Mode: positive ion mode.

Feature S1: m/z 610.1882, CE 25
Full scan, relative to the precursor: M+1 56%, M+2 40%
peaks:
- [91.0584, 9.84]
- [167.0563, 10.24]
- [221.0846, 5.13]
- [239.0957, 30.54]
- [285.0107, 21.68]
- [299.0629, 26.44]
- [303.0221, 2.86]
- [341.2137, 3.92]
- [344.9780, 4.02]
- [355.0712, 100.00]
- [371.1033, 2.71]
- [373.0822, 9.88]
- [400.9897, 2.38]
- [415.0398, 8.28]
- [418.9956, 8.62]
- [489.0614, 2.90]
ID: Reads as siloxane background ion. Retention 828 s.

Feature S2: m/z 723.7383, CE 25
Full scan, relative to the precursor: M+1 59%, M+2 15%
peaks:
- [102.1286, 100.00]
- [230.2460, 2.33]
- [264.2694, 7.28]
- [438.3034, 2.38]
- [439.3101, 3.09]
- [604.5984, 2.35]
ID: Small ions: 102.1286 C6H16N+. Candidate ion formulas, none certain: C46H95N2O3+ (score 0.25, explains 39%). Retention 832 s.

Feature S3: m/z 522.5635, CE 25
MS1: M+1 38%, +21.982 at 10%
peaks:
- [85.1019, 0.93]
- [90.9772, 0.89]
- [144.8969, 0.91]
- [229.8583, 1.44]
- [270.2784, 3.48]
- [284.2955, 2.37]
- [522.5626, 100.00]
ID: Tentative composition C35H72NO+. A better scan would help confirm this. Retention 830 s.

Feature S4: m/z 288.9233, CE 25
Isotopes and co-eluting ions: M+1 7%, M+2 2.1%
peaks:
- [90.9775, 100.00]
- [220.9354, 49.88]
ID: Reads as inorganic or metal-containing ion. Retention 838 s.

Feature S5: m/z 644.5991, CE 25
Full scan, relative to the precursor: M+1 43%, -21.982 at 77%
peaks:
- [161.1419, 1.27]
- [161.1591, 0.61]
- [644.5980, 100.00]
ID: Tentatively the lipid Cer 40:1;O2 (C40H79NO3, [M+Na]+). This ion alone may not settle the call. Retention 835 s.

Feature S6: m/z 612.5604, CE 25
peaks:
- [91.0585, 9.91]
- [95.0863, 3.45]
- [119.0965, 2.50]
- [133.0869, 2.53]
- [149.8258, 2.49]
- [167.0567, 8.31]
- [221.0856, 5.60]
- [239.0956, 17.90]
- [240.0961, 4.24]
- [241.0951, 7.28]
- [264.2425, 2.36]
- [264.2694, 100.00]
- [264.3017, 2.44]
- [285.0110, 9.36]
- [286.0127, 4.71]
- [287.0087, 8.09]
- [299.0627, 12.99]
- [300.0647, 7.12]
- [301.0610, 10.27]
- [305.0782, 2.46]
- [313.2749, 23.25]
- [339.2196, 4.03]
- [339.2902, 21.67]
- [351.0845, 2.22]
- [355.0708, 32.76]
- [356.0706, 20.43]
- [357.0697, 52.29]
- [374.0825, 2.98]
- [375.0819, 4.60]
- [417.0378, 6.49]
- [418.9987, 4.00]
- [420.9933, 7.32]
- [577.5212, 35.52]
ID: Ion formula C37H74NO5+; adduct and structure open. The spectrum may be mixed. Retention 826 s.

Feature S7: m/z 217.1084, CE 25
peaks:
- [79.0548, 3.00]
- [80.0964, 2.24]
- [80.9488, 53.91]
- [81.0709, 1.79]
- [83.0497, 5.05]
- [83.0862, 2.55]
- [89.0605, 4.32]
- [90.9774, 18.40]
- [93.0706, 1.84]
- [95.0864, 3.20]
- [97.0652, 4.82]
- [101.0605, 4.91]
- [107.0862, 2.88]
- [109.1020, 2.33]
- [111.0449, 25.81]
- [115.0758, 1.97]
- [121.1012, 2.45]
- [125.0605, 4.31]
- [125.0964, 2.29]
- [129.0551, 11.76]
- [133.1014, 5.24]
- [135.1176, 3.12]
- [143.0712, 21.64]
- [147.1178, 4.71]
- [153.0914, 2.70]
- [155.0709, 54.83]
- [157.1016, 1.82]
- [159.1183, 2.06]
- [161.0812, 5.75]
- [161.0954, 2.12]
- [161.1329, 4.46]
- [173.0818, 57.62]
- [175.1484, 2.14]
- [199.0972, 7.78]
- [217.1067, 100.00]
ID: Small ions: 147.1178 C11H15+, 143.0712 C7H11O3+, 125.0605 C7H9O2+, 111.0449 C6H7O2+, 101.0605 C5H9O2+, 97.0652 C6H9O+, 95.0864 C7H11+, 89.0605 C4H9O2+, 83.0497 C5H7O+, 79.0548 C6H7+. The spectrum may be mixed. Retention 827 s.

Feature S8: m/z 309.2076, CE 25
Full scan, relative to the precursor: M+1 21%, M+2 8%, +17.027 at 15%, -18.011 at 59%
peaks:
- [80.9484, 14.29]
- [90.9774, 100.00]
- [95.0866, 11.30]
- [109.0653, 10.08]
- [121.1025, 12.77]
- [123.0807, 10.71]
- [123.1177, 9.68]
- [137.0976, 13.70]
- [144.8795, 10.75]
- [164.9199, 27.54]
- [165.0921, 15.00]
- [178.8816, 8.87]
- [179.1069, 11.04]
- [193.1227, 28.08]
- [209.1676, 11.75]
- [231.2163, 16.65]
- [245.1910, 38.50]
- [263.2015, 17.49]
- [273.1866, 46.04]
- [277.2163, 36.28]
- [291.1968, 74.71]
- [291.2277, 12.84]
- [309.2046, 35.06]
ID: Tentative composition C18H29O4+. The call may need more than this one scan. Retention 824 s.

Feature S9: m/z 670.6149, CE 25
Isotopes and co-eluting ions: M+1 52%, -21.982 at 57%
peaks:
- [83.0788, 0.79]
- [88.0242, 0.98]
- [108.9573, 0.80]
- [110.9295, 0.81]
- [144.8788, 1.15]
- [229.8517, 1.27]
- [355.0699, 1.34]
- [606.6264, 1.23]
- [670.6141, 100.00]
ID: Ion formula C42H81NNaO3+; adduct and structure open. This ion alone may not settle the call. Retention 838 s.

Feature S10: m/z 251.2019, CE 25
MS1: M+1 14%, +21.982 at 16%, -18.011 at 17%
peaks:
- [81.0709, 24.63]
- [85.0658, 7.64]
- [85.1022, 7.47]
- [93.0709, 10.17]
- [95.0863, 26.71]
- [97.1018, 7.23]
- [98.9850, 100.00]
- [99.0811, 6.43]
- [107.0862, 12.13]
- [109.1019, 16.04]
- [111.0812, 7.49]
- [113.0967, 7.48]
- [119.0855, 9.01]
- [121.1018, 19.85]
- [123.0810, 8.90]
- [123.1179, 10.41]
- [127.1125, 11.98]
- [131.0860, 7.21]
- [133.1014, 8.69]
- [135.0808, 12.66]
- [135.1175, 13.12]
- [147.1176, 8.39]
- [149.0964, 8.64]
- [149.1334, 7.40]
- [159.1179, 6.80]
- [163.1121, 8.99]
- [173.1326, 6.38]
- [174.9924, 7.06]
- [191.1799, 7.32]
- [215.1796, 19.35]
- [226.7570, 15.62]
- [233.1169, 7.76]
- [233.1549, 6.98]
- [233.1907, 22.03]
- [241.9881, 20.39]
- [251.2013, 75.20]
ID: Ion formula C16H27O2+; adduct and structure open. Retention 830 s.

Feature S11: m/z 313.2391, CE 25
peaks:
- [81.0709, 40.85, "C6H9+"]
- [83.0867, 32.06, "C6H11+"]
- [85.1021, 24.19, "C6H13+"]
- [90.9775, 48.05]
- [95.0864, 50.98, "C7H11+"]
- [97.1022, 33.11, "C7H13+"]
- [107.0863, 10.04, "C8H11+"]
- [109.1020, 35.15, "C8H13+"]
- [111.1173, 14.94, "C8H15+"]
- [113.0964, 10.66, "C7H13O+"]
- [121.1019, 14.24]
- [123.1176, 20.41, "C9H15+"]
- [125.0967, 12.19, "C8H13O+"]
- [125.1324, 12.40]
- [127.1125, 10.24, "C8H15O+"]
- [133.1021, 11.77, "C10H13+"]
- [135.1172, 12.84, "C10H15+"]
- [137.1329, 18.30, "C10H17+"]
- [139.1122, 9.10, "C9H15O+"]
- [141.1283, 14.02, "C9H17O+"]
- [147.1175, 13.34, "C11H15+"]
- [149.1326, 15.01]
- [151.1489, 9.79, "C11H19+"]
- [161.1331, 13.35, "C12H17+"]
- [165.1287, 9.56, "C11H17O+"]
- [207.2112, 15.44]
- [217.1964, 22.75, "C16H25+ loss of C2H8O4"]
- [225.2224, 9.62, "C15H29O+ loss of C3H4O3"]
- [235.2076, 25.60, "C16H27O+ loss of C2H6O3"]
- [253.2172, 15.16]
- [257.2470, 9.37]
- [263.2376, 10.82]
- [271.2276, 100.00]
- [277.2172, 36.50]
- [295.2279, 39.96]
- [299.2598, 9.01]
ID: Ion formula C18H33O4+; adduct and structure open. The spectrum may be mixed. Retention 823 s.

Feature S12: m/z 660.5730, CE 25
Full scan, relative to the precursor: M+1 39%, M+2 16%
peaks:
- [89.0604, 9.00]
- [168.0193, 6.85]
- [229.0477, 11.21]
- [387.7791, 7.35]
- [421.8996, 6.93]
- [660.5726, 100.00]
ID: Ion formula C40H79KNO3+; adduct and structure open. This ion alone may not settle the call. Retention 833 s.

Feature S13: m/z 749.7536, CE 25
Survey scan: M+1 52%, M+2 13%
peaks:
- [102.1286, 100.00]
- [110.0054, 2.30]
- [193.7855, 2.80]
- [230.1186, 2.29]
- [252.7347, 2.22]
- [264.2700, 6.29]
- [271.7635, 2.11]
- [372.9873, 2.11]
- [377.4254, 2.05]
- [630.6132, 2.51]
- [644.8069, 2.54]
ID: Candidate ion formulas, none certain: C48H97N2O3+ (score 0.62, explains 53%). Top candidate: [M+H]+ of C48H96N2O3. Under C48H97N2O3+: peaks explained: 264.2700 C18H34N+, 102.1286 C6H16N+. Retention 829 s.

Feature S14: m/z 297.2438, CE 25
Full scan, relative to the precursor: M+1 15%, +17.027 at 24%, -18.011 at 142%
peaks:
- [81.0709, 42.87, "C6H9+"]
- [83.0864, 12.67, "C6H11+"]
- [90.9776, 12.83]
- [93.0707, 14.07, "C7H9+"]
- [95.0864, 43.97, "C7H11+"]
- [97.0655, 10.05, "C6H9O+"]
- [97.1020, 10.09, "C7H13+"]
- [99.0811, 10.33, "C6H11O+"]
- [107.0863, 14.69, "C8H11+"]
- [109.1019, 23.30, "C8H13+"]
- [119.0865, 7.97, "C9H11+"]
- [121.1019, 34.52]
- [123.1174, 15.95, "C9H15+"]
- [125.0971, 8.09, "C8H13O+"]
- [127.1126, 11.25, "C8H15O+"]
- [133.1018, 8.12, "C10H13+"]
- [135.0809, 7.79, "C9H11O+"]
- [135.1176, 25.17, "C10H15+"]
- [137.1328, 14.14, "C10H17+"]
- [141.1279, 14.94, "C9H17O+"]
- [149.0967, 9.32, "C10H13O+"]
- [149.1330, 13.09, "C11H17+"]
- [155.1435, 9.37, "C10H19O+"]
- [161.1329, 7.81, "C12H17+"]
- [169.1234, 9.70, "C10H17O2+"]
- [169.1593, 7.78, "C11H21O+"]
- [183.1383, 27.27]
- [187.1494, 8.70]
- [233.2272, 12.49]
- [243.2128, 20.54, "C18H27+ loss of 3 H2O"]
- [251.2375, 18.09]
- [256.2648, 10.63]
- [261.2218, 30.91]
- [279.1979, 9.44]
- [279.2327, 100.00]
- [297.2425, 19.20, "C18H33O3+ (precursor)"]
ID: Ion formula C18H33O3+; adduct and structure open. Retention 834 s.

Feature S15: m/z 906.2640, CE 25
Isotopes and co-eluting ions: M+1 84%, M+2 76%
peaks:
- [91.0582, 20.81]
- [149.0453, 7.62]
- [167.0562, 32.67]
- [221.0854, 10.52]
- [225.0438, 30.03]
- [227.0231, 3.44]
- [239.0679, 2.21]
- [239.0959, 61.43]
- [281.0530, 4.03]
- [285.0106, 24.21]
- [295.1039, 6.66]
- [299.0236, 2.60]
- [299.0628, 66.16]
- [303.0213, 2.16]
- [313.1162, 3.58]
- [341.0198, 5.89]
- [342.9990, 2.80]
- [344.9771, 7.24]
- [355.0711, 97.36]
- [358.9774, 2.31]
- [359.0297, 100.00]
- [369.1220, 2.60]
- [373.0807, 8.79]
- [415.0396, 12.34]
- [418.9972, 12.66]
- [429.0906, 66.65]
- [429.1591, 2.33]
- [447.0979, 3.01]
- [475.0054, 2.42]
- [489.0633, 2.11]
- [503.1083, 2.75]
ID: Reads as siloxane background ion. Retention 833 s.

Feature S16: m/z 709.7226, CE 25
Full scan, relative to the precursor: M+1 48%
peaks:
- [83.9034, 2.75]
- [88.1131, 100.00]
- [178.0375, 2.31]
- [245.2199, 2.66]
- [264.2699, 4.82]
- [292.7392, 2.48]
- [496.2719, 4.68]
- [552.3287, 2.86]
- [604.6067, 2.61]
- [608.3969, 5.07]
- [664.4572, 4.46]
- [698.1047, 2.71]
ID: Small ions: 88.1131 C5H14N+. Candidate ion formulas, none certain: C45H93N2O3+ (score 0.41, explains 41%). Retention 835 s.

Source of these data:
Organism: Mus musculus
Instrument: Thermo Q Exactive Plus Orbitrap
Method: positive mode, reversed phase C18
Genotype: LBP overexpression knock-in (LBP KI/KI)
Material: liver
Time: 16 weeks
Treatment: high-fat diet
This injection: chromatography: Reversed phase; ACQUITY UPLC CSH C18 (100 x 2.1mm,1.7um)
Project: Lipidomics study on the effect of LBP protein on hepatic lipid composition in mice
